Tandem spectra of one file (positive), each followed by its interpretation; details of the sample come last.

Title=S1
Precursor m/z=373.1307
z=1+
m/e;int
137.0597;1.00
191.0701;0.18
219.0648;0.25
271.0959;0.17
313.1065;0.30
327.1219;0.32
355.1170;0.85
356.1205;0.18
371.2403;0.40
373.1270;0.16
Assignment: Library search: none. No confident formula. RT = 2.4 min

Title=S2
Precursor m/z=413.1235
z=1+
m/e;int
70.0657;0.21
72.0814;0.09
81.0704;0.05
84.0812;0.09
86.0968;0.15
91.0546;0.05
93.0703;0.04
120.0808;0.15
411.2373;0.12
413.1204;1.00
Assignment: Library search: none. No confident formula. Low-mass fragments fit 120.0808 C8H10N+, 93.0703 C7H9+, 91.0546 C7H7+, 86.0968 C5H12N+, 84.0812 C5H10N+, 81.0704 C6H9+, 72.0814 C4H10N+, 70.0657 C4H8N+. RT = 2.5 min

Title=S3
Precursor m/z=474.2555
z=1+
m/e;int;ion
70.0657;1.00;C4H8N+
72.0813;0.38;C4H10N+
81.0704;0.29;C6H9+
84.0449;0.32;C4H6NO+
84.0812;0.57;C5H10N+
85.0288;0.34;C4H5O2+
86.0969;0.75;C5H12N+
129.1023;0.27;
132.0113;0.58;C4H6NO2S+
148.0426;0.88;C5H10NO2S+
Assignment: Likely formula C23H39NO7S ([M+H]+, ion C23H40NO7S+). Confidence 0.71. RT = 2.5 min

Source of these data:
Organism or sample type: Mus musculus
Mass spectrometer: Q Exactive Plus
Material: large intestine tissue
Health: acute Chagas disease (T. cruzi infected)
Time: 10 days of treatment
Treatment: benznidazole
Intestine segment position: A
Project: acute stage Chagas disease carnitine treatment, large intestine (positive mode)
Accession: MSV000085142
